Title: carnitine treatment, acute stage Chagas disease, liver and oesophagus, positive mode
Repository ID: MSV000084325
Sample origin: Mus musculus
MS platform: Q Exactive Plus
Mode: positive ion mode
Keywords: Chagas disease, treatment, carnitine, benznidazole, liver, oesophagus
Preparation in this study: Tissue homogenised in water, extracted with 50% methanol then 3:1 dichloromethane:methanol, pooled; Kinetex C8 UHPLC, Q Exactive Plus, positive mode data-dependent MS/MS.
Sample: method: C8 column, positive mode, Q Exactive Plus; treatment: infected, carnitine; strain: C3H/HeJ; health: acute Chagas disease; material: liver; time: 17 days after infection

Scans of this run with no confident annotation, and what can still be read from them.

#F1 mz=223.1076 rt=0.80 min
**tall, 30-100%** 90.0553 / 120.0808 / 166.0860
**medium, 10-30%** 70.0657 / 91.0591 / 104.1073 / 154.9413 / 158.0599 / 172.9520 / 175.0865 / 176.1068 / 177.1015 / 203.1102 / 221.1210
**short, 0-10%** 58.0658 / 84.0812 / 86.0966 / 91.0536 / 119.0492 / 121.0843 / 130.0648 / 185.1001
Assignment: [M+H]+ of C11H14N2O3; a weak lead is Glycyl-phenylalanine, NCC(=O)NC(Cc1ccccc1)C(=O)O or something close to it.
Assigned peaks: 177.1015 C10H13N2O+ loss of CH2O2 | 175.0865 C10H11N2O+ loss of CH4O2 | 166.0860 C9H12NO2+ loss of C2H3NO | 158.0599 C10H8NO+ loss of CH7NO2 | 130.0648 C9H8N+ loss of C2H7NO3 | 120.0808 C8H10N+ loss of C3H5NO3 | 119.0492 C8H7O+ loss of C3H8N2O2 | 91.0536 C7H7+ loss of C4H8N2O3 | 90.0553 C3H8NO2+ loss of C8H7NO | 86.0966 C5H12N+ loss of C6H3NO3 | 84.0812 C5H10N+ loss of C6H5NO3 | 70.0657 C4H8N+ loss of C7H7NO3 | 58.0658 C3H8N+ loss of C8H7NO3
Ranked candidates for C11H14N2O3 [M+H]+: Glycyl-phenylalanine, NCC(=O)NC(Cc1ccccc1)C(=O)O 58% | something else 42%

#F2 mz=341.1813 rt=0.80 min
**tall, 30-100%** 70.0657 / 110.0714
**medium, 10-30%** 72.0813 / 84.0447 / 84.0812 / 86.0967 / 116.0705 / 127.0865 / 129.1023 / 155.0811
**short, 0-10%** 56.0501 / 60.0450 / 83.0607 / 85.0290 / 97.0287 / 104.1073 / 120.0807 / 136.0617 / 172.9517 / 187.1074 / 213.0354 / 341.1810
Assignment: Candidate ion formulas, none certain: C15H25N4O5+ (score 0.79, explains 94%). The first would be C15H24N4O5 as [M+H]+. Under C15H25N4O5+: assigned ions: 187.1074 C8H15N2O3+, 155.0811 C7H11N2O2+, 129.1023 C6H13N2O+, 127.0865 C6H11N2O+, 120.0807 C8H10N+, 116.0705 C5H10NO2+, 110.0714 C5H8N3+, 104.1073 C5H14NO+, 97.0287 C5H5O2+, 86.0967 C5H12N+, 85.0290 C4H5O2+, 84.0812 C5H10N+, 84.0447 C4H6NO+, 83.0607 C4H7N2+, 72.0813 C4H10N+, 70.0657 C4H8N+, 60.0450 C2H6NO+, 56.0501 C3H6N+. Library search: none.

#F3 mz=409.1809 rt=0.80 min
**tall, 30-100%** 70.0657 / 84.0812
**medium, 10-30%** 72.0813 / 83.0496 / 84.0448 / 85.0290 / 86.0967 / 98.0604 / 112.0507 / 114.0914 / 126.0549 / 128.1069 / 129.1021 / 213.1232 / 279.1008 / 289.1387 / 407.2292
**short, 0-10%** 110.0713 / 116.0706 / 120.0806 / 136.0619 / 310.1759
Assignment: Ion C16H29N2O10+, likely [M+H]+ of C16H28N2O10; structure open.
Assigned peaks: 289.1387 C12H21N2O6+ loss of C4H8O4 | 213.1232 C10H17N2O3+ loss of C6H12O7 | 129.1021 C6H13N2O+ | 128.1069 C7H14NO+ | 126.0549 C6H8NO2+ | 120.0806 C8H10N+ | 116.0706 C5H10NO2+ | 114.0914 C6H12NO+ | 98.0604 C5H8NO+ | 86.0967 C5H12N+ | 85.0290 C4H5O2+ | 84.0812 C5H10N+ | 84.0448 C4H6NO+ | 83.0496 C5H7O+ | 72.0813 C4H10N+ | 70.0657 C4H8N+
Ranked candidates for C16H28N2O10 [M+H]+: N-(1-deoxyfructos-1-yl)-valyl-glutamate, CC(C)C(NCC1(O)OCC(O)C(O)C1O)C(=O)NC(CCC(=O)O)C(=O)O 44% | COC(=O)C(CC(=O)O)NC(=O)C(NCC1(O)OCC(O)C(O)C1O)C(C)C (in silico) 4% | something else 52%
